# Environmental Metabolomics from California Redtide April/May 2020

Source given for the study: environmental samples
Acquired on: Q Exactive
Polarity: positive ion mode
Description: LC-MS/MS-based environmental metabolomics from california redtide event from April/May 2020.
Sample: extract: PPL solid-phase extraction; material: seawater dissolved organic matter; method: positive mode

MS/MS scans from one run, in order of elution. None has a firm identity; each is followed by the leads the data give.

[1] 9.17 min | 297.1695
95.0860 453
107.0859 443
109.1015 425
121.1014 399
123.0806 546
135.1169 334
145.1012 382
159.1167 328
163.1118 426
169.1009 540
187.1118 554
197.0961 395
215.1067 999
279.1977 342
Ion C16H25O5+, likely [M+H]+ of C16H24O5; structure open.
Peak formulas, by exact mass: 215.1067: C14H15O2+ loss of C2H10O3 | 197.0961: C14H13O+ | 187.1118: C13H15O+ | 169.1009: C13H13+ | 163.1118: C11H15O+ | 159.1167: C12H15+ | 145.1012: C11H13+ | 135.1169: C10H15+ | 109.1015: C8H13+ | 107.0859: C8H11+ | 95.0860: C7H11+

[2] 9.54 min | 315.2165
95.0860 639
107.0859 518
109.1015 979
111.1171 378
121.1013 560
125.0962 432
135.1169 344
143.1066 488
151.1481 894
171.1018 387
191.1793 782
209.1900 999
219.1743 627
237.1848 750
Ion C17H31O5+, likely [M+H]+ of C17H30O5; structure open.
Peak formulas, by exact mass: 237.1848: C15H25O2+ loss of C2H6O3 | 219.1743: C15H23O+ loss of C2H8O4 | 209.1900: C14H25O+ | 191.1793: C14H23+ | 171.1018: C9H15O3+ | 151.1481: C11H19+ | 143.1066: C8H15O2+ | 135.1169: C10H15+ | 125.0962: C8H13O+ | 111.1171: C8H15+ | 109.1015: C8H13+ | 107.0859: C8H11+ | 95.0860: C7H11+

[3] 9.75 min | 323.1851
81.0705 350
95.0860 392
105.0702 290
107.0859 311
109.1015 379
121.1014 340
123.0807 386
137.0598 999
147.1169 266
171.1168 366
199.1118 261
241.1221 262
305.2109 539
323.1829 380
Ion C18H27O5+, likely [M+H]+ of C18H26O5; structure open.
Peak formulas, by exact mass: 323.1829: precursor | 241.1221: C16H17O2+ loss of C2H10O3 | 171.1168: C13H15+ | 147.1169: C11H15+ | 137.0598: C8H9O2+ | 109.1015: C8H13+ | 107.0859: C8H11+ | 105.0702: C8H9+ | 95.0860: C7H11+ | 81.0705: C6H9+

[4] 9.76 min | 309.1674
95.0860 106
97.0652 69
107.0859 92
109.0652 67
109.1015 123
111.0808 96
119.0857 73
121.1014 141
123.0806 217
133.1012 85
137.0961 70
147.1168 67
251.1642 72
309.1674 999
Ion C15H26NaO5+, likely [M+Na]+ of C15H26O5; structure open. Another ion of the same compound would help confirm this.
Peak formulas, by exact mass: 309.1674: precursor | 251.1642: C15H23O3+ loss of H3NaO2 | 147.1168: C11H15+ | 137.0961: C9H13O+ | 119.0857: C9H11+ | 111.0808: C7H11O+ | 109.1015: C8H13+ | 109.0652: C7H9O+ | 107.0859: C8H11+ | 97.0652: C6H9O+ | 95.0860: C7H11+

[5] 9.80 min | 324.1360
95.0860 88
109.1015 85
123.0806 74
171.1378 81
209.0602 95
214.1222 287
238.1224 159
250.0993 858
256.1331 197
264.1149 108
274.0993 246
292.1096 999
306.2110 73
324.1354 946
Ion C17H23ClNO3+, likely [M+H]+ of C17H22ClNO3; structure open.
Peak formulas, by exact mass: 324.1354: precursor | 292.1096: C16H19ClNO2+ loss of CH4O | 274.0993: C16H17ClNO+ loss of CH6O2 | 264.1149: C15H19ClNO+ loss of C2H4O2 | 256.1331: C16H18NO2+ loss of CH5ClO | 250.0993: C14H17ClNO+ loss of C3H6O2 | 238.1224: C16H16NO+ loss of CH7ClO2 | 214.1222: C14H16NO+ | 171.1378: C10H19O2+ | 109.1015: C8H13+ | 95.0860: C7H11+

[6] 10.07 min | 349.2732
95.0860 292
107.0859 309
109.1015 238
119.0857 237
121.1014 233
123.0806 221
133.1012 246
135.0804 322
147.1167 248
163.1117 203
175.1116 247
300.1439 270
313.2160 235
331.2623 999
Composition C22H37O3+; not identified further.
Peak formulas, by exact mass: 175.1116: C12H15O+ | 163.1117: C11H15O+ | 147.1167: C11H15+ | 135.0804: C9H11O+ | 119.0857: C9H11+ | 109.1015: C8H13+ | 107.0859: C8H11+ | 95.0860: C7H11+
Chance of each structure for C22H36O3 [M+H]+: CC=Cc1oc(CCCCCCCCCCCCC(=O)O)c(C)c1C (in silico), p=6% | CCCC=Cc1oc(CCCCCCCCCCC(=O)O)c(C)c1C, p=6% | not listed, p=88%

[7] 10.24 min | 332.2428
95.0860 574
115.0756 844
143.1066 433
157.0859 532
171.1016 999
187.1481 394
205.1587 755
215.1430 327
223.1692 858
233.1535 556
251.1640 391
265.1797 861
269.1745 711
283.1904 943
Tentatively dimethyl 8-oxopentadecanedioate, COC(=O)CCCCCCC(=O)CCCCCCC(=O)OC or a related isomer (C17H30O5, [M+NH4]+).
Peak formulas, by exact mass: 283.1904: C16H27O4+ loss of CH7NO | 269.1745: C15H25O4+ loss of C2H9NO | 265.1797: C16H25O3+ loss of CH9NO2 | 251.1640: C15H23O3+ loss of C2H11NO2 | 233.1535: C15H21O2+ loss of C2H13NO3 | 223.1692: C14H23O2+ | 215.1430: C15H19O+ | 205.1587: C14H21O+ | 187.1481: C14H19+ | 171.1016: C9H15O3+ | 157.0859: C8H13O3+ | 143.1066: C8H15O2+ | 115.0756: C6H11O2+ | 95.0860: C7H11+
Chance of each structure for C17H30O5 [M+NH4]+: dimethyl 8-oxopentadecanedioate, COC(=O)CCCCCCC(=O)CCCCCCC(=O)OC, p=19% | dimethyl 4-oxopentadecanedioate, COC(=O)CCCCCCCCCCC(=O)CCC(=O)OC, p=3% | not listed, p=78%

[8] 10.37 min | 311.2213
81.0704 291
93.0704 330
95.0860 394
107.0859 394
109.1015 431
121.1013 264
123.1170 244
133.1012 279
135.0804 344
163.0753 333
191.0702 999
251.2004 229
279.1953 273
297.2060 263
Composition C18H31O4+; not identified further.
Peak formulas, by exact mass: 297.2060: C17H29O4+ loss of CH2 | 279.1953: C17H27O3+ loss of CH4O | 251.2004: C16H27O2+ loss of C2H4O2 | 163.0753: C10H11O2+ | 135.0804: C9H11O+ | 123.1170: C9H15+ | 109.1015: C8H13+ | 107.0859: C8H11+ | 95.0860: C7H11+ | 93.0704: C7H9+ | 81.0704: C6H9+

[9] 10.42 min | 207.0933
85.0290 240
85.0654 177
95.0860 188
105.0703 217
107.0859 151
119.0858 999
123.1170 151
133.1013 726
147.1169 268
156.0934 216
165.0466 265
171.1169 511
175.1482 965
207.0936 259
Ion formula probably C13H16Cl+.
Peak formulas, by exact mass: 207.0936: precursor | 171.1169: C13H15+ loss of HCl | 165.0466: C10H10Cl+ loss of C3H6 | 147.1169: C11H15+ loss of C2HCl | 123.1170: C9H15+ loss of C4HCl | 119.0858: C9H11+ loss of C4H5Cl | 107.0859: C8H11+ | 105.0703: C8H9+ | 95.0860: C7H11+

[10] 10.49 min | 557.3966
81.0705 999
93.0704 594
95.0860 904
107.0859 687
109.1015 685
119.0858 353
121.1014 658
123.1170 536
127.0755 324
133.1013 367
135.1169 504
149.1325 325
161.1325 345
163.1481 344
Fragments with one fitting formula: 163.1481 C12H19+, 161.1325 C12H17+, 149.1325 C11H17+, 135.1169 C10H15+, 127.0755 C7H11O2+, 123.1170 C9H15+, 119.0858 C9H11+, 109.1015 C8H13+, 107.0859 C8H11+, 95.0860 C7H11+, 93.0704 C7H9+.

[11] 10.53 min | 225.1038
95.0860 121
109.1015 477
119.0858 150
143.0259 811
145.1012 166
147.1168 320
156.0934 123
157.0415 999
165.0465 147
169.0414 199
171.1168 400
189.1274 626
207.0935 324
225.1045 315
Ion C13H18ClO+, likely [M+H]+ of C13H17ClO; structure open.
Peak formulas, by exact mass: 225.1045: precursor | 207.0935: C13H16Cl+ loss of H2O | 189.1274: C13H17O+ loss of HCl | 171.1168: C13H15+ loss of H3ClO | 169.0414: C9H10ClO+ loss of C4H8 | 165.0465: C10H10Cl+ loss of C3H8O | 157.0415: C8H10ClO+ loss of C5H8 | 147.1168: C11H15+ loss of C2H3ClO | 145.1012: C11H13+ loss of C2H5ClO | 143.0259: C7H8ClO+ loss of C6H10 | 119.0858: C9H11+ | 109.1015: C8H13+ | 95.0860: C7H11+

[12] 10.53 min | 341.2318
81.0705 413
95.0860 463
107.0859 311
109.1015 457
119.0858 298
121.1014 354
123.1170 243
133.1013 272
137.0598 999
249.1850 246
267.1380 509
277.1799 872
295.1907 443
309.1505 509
Ion C19H33O5+, likely [M+H]+ of C19H32O5; structure open.
Peak formulas, by exact mass: 295.1907: C17H27O4+ loss of C2H6O | 277.1799: C17H25O3+ loss of C2H8O2 | 249.1850: C16H25O2+ loss of C3H8O3 | 137.0598: C8H9O2+ | 123.1170: C9H15+ | 119.0858: C9H11+ | 109.1015: C8H13+ | 107.0859: C8H11+ | 95.0860: C7H11+ | 81.0705: C6H9+

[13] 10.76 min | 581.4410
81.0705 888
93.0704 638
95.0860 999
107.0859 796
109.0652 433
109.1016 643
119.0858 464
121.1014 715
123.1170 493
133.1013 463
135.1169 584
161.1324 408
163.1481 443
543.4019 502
Fragments with one fitting formula: 163.1481 C12H19+, 161.1324 C12H17+, 135.1169 C10H15+, 123.1170 C9H15+, 119.0858 C9H11+, 109.1016 C8H13+, 109.0652 C7H9O+, 107.0859 C8H11+, 95.0860 C7H11+, 93.0704 C7H9+.

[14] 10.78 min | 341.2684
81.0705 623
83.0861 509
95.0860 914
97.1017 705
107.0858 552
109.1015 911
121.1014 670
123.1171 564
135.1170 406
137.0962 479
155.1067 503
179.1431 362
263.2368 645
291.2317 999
Ion C20H37O4+, likely [M+H]+ of C20H36O4; structure open.
Peak formulas, by exact mass: 291.2317: C19H31O2+ loss of CH6O2 | 263.2368: C18H31O+ loss of C2H6O3 | 179.1431: C12H19O+ | 155.1067: C9H15O2+ | 137.0962: C9H13O+ | 135.1170: C10H15+ | 123.1171: C9H15+ | 109.1015: C8H13+ | 107.0858: C8H11+ | 97.1017: C7H13+ | 95.0860: C7H11+ | 83.0861: C6H11+ | 81.0705: C6H9+

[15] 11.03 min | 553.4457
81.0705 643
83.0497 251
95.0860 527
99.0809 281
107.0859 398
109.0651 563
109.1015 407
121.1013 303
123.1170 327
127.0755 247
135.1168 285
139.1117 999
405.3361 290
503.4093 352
Fragments with one fitting formula: 139.1117 C9H15O+, 135.1168 C10H15+, 127.0755 C7H11O2+, 123.1170 C9H15+, 109.1015 C8H13+, 109.0651 C7H9O+, 107.0859 C8H11+, 99.0809 C6H11O+, 95.0860 C7H11+, 83.0497 C5H7O+.

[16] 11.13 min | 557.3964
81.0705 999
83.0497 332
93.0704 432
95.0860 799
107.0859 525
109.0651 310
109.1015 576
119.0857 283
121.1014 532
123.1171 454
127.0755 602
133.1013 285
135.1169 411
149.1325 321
Fragments with one fitting formula: 149.1325 C11H17+, 135.1169 C10H15+, 127.0755 C7H11O2+, 123.1171 C9H15+, 119.0857 C9H11+, 109.1015 C8H13+, 109.0651 C7H9O+, 107.0859 C8H11+, 95.0860 C7H11+, 93.0704 C7H9+, 83.0497 C5H7O+.

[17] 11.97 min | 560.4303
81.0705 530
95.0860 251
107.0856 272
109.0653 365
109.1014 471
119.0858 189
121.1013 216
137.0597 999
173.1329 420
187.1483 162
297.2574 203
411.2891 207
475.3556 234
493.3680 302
Ion C34H58NO5+, likely [M+NH4]+ of C34H54O5; structure open.
Peak formulas, by exact mass: 493.3680: C33H49O3+ loss of CH9NO2 | 297.2574: C22H33+ | 187.1483: C14H19+ | 173.1329: C13H17+ | 137.0597: C8H9O2+ | 119.0858: C9H11+ | 109.1014: C8H13+ | 109.0653: C7H9O+ | 107.0856: C8H11+ | 95.0860: C7H11+ | 81.0705: C6H9+

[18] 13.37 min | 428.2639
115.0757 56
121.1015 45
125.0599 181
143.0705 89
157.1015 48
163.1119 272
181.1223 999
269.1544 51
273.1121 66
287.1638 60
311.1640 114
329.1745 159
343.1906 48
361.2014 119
Ion C22H38NO7+, likely [M+NH4]+ of C22H34O7; structure open.
Peak formulas, by exact mass: 361.2014: C21H29O5+ loss of CH9NO2 | 343.1906: C21H27O4+ loss of CH11NO3 | 329.1745: C20H25O4+ loss of C2H13NO3 | 311.1640: C20H23O3+ | 181.1223: C11H17O2+ | 163.1119: C11H15O+ | 157.1015: C12H13+ | 143.0705: C7H11O3+ | 125.0599: C7H9O2+ | 115.0757: C6H11O2+
